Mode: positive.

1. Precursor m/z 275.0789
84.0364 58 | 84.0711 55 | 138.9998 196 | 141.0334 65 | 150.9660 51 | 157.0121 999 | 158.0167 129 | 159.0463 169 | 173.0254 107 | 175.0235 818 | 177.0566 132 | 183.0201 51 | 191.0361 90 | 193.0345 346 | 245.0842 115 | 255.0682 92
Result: Reads as metal adduct ion. Estimated probability 0.50. Retention 1.4 min.

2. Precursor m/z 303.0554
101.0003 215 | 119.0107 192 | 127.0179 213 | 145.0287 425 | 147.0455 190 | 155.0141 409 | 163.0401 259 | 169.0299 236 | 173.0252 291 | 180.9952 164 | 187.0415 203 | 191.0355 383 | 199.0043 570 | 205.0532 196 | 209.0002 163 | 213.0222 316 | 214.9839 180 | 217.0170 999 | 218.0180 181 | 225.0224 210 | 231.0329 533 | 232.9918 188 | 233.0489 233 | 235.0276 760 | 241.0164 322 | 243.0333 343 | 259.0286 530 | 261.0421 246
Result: Reads as metal adduct ion. Estimated probability 0.57. Retention 1.0 min.

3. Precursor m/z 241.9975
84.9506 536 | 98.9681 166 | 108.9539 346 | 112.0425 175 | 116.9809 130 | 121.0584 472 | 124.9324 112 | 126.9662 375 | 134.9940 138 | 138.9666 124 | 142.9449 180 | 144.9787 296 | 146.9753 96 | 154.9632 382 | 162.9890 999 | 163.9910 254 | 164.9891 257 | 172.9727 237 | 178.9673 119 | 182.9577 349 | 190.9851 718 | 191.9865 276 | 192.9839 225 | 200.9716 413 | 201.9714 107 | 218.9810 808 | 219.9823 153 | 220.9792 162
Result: Reads as inorganic or metal-containing ion. Estimated probability 0.65. Retention 0.8 min.

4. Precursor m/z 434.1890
112.0308 67 | 112.1050 93 | 121.0565 120 | 127.0804 135 | 129.1332 58 | 151.0806 140 | 159.0546 83 = C9H7N2O+ | 166.1176 265 | 169.0924 651 | 183.1138 92 = C9H15N2O2+ | 187.0683 62 | 198.1589 100 | 201.0663 270 | 202.0693 58 | 215.0826 110 = C12H11N2O2+ | 235.0547 124 = C11H11N2O2S+ (C6H21N3O2S lost) | 246.0807 84 = C10H16NO4S+ (C7H16N4S lost) | 257.1943 67 | 272.1391 122 | 304.1146 90 = C12H22N3O2S2+ (C5H10N2O2 lost) | 306.1302 171 = C12H24N3O2S2+ (C5H8N2O2 lost) | 323.1548 258 = C15H23N4O2S+ (C2H9NO2S lost) | 324.1569 84 | 363.1154 60 = C13H23N4O4S2+ (C4H9N lost) | 374.1692 68 = C15H28N5O2S2+ (C2H4O2 lost) | 392.1766 135 = C15H30N5O3S2+ (C2H2O lost) | 417.1678 95 | 434.1879 999 = C17H32N5O4S2+ precursor
Result: C17H32N5O4S2+; most likely C17H31N5O4S2 as [M+H]+. No structure assigned. A better scan would help confirm this. Estimated probability 0.75. Retention 1.3 min.

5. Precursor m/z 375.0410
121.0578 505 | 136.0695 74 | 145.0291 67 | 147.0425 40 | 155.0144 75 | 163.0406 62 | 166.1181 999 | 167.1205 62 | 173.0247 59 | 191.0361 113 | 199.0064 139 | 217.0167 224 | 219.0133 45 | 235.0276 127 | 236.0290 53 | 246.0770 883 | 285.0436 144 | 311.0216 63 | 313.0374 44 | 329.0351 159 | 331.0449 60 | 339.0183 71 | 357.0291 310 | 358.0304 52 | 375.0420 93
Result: Losses from the precursor: H2O to 357.0291, CH2O2 to 329.0351. Retention 1.0 min.

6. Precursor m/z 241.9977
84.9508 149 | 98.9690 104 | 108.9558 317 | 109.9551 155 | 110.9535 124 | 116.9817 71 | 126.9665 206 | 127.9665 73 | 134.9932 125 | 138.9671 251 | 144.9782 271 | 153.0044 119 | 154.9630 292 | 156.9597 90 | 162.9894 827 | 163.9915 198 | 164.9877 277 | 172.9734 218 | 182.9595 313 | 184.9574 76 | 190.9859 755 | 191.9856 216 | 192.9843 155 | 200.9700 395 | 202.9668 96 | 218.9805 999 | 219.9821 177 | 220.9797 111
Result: Reads as inorganic or metal-containing ion. Estimated probability 0.80. Retention 0.5 min.

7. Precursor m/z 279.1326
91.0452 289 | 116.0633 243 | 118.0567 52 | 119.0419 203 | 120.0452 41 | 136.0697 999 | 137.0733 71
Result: Ion formula probably C14H19N2O4+. A better scan would help confirm this. Some main peaks are unassigned, so the spectrum may be mixed. Retention 2.5 min.

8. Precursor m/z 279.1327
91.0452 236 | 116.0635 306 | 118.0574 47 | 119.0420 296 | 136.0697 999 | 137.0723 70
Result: Ion formula probably C14H19N2O4+. A better scan would help confirm this. Some main peaks are unassigned, so the spectrum may be mixed. Retention 2.5 min.

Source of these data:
Organism: Kyphosus cinerascens
MS platform: maXis
Preparation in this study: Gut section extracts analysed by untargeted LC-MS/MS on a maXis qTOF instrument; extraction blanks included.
Sample metadata: treatment: wild diet; material: gut (foregut or midgut); setting: wild-caught
Project: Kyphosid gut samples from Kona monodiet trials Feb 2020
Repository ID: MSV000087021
